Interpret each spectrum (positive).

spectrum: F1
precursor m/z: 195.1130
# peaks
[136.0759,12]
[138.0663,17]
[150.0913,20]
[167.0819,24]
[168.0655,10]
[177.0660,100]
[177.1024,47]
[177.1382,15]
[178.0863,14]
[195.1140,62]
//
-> Ion formula probably C10H15N2O2+. RT 187 s.

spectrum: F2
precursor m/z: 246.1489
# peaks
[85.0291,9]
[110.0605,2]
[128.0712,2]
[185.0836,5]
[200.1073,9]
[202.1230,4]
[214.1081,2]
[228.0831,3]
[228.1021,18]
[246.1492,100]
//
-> Ion formula probably C15H20NO2+. (p = 0.86). RT 187 s.
Assigned peaks: 85.0291 = C4H5O2+; 110.0605 = C6H8NO+; 128.0712 = C6H10NO2+; 185.0836 = C12H11NO+•; 200.1073 = C13H14NO+; 202.1230 = C13H16NO+; 246.1492 = C15H20NO2+ (precursor)

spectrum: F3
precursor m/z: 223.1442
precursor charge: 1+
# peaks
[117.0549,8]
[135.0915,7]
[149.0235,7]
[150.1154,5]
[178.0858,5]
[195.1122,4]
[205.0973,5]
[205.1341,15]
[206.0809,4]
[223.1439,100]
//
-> Ion formula probably C12H19N2O2+. This spectrum alone may not be enough to confirm it. (p = 0.83). RT 155 s.
Assigned peaks: 135.0915 = C8H11N2+; 150.1154 = C9H14N2+•; 205.1341 = C12H17N2O+; 223.1439 = C12H19N2O2+ (precursor)

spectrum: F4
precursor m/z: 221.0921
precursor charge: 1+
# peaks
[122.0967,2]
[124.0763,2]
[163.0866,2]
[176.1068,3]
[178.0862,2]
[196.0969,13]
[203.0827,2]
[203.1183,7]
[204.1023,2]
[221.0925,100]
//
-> Ion formula probably C11H13N2O3+. This spectrum alone may not be enough to confirm it. RT 174 s.

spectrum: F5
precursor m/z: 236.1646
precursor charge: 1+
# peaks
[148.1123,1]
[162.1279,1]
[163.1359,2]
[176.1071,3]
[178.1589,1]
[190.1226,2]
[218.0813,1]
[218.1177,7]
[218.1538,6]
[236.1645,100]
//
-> Ion formula C14H22NO2+; adduct and structure open. (p = 0.99). RT 197 s.
Assigned peaks: 148.1123 = C10H14N+; 162.1279 = C11H16N+; 163.1359 = C11H17N+•; 176.1071 = C11H14NO+; 178.1589 = C12H20N+; 190.1226 = C12H16NO+; 218.1538 = C14H20NO+; 236.1645 = C14H22NO2+ (precursor)

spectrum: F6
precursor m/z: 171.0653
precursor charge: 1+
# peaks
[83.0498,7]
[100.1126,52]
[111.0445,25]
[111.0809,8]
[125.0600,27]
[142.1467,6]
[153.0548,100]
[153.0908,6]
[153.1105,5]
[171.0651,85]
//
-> Ion C8H11O4+, likely [M+H]+ of C8H10O4; structure open. (p = 0.86). RT 193 s.
Assigned peaks: 83.0498 = C5H7O+; 111.0445 = C6H7O2+; 125.0600 = C7H9O2+; 153.0548 = C8H9O3+; 171.0651 = C8H11O4+ (precursor)

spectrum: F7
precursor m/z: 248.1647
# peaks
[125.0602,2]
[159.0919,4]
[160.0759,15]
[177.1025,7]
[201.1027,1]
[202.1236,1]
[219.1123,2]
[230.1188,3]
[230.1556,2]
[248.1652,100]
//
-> Ion formula probably C15H22NO2+. (p = 0.82). RT 168 s.
Assigned peaks: 125.0602 = C7H9O2+; 160.0759 = C10H10NO+; 202.1236 = C13H16NO+; 230.1556 = C15H20NO+; 248.1652 = C15H22NO2+ (precursor)

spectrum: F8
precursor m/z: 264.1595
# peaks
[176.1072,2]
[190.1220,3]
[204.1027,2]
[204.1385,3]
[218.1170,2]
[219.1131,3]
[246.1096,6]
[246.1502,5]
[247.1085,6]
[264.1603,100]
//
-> Ion C15H22NO3+, likely [M+H]+ of C15H21NO3; structure open. (p = 0.84). RT 158 s.
Assigned peaks: 176.1072 = C11H14NO+; 204.1027 = C12H14NO2+; 204.1385 = C13H18NO+; 246.1502 = C15H20NO2+; 264.1603 = C15H22NO3+ (precursor)

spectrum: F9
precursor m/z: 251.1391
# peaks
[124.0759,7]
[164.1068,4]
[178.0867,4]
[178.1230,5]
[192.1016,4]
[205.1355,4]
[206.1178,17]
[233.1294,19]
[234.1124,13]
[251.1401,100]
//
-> Ion C13H19N2O3+, likely [M+H]+ of C13H18N2O3; structure open. (p = 0.70). RT 190 s.
Assigned peaks: 124.0759 = C7H10NO+; 164.1068 = C10H14NO+; 178.0867 = C10H12NO2+; 178.1230 = C11H16NO+; 192.1016 = C11H14NO2+; 206.1178 = C12H16NO2+; 233.1294 = C13H17N2O2+; 234.1124 = C13H16NO3+; 251.1401 = C13H19N2O3+ (precursor)

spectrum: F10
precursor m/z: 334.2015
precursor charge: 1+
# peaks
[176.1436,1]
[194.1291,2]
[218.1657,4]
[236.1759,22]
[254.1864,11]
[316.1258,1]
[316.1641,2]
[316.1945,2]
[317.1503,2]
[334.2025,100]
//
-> Ion formula probably C19H28NO4+. A better scan would help confirm this. RT 185 s.

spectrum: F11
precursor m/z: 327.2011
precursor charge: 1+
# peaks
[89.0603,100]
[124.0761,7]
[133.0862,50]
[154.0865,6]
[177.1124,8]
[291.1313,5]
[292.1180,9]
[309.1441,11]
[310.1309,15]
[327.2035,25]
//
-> Tentatively heptaethylene glycol, OCCOCCOCCOCCOCCOCCOCCO or a related isomer (C14H30O8, [M+H]+). (p = 0.64). RT 178 s.
Assigned peaks: 89.0603 = C4H9O2+; 177.1124 = C8H17O4+; 327.2035 = C14H31O8+ (precursor)
Chance of each structure for C14H30O8 [M+H]+: heptaethylene glycol, OCCOCCOCCOCCOCCOCCOCCO: 0.13; none of these: 0.87

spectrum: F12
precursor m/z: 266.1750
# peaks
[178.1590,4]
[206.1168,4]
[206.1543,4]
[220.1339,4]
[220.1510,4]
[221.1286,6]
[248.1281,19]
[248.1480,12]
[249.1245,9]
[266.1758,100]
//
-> Ion C15H24NO3+, likely [M+H]+ of C15H23NO3; structure open. RT 186 s.

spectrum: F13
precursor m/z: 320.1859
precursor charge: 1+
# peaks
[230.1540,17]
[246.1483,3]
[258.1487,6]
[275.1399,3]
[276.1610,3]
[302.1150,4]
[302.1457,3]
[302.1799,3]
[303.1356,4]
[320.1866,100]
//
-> Ion formula C18H26NO4+; adduct and structure open. RT 167 s.

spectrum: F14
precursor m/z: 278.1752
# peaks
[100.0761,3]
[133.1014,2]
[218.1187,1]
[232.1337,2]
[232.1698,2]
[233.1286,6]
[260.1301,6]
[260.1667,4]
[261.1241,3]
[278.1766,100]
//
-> Ion formula C16H24NO3+; adduct and structure open. (p = 0.91). RT 200 s.
Assigned peaks: 100.0761 = C5H10NO+; 218.1187 = C13H16NO2+; 232.1337 = C14H18NO2+; 232.1698 = C15H22NO+; 278.1766 = C16H24NO3+ (precursor)

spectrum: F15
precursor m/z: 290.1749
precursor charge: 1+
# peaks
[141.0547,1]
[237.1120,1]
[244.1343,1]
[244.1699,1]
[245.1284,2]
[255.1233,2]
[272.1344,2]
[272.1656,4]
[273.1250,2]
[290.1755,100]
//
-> Ion formula probably C17H24NO3+. (p = 0.86). RT 176 s.
Assigned peaks: 141.0547 = C7H9O3+; 244.1343 = C15H18NO2+; 244.1699 = C16H22NO+; 272.1656 = C17H22NO2+; 290.1755 = C17H24NO3+ (precursor)

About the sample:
Source given for the study: environmental samples
Acquired on: Q Exactive
Extract: solid-phase extraction, PPL cartridge
Material: seawater dissolved organic matter
Setting: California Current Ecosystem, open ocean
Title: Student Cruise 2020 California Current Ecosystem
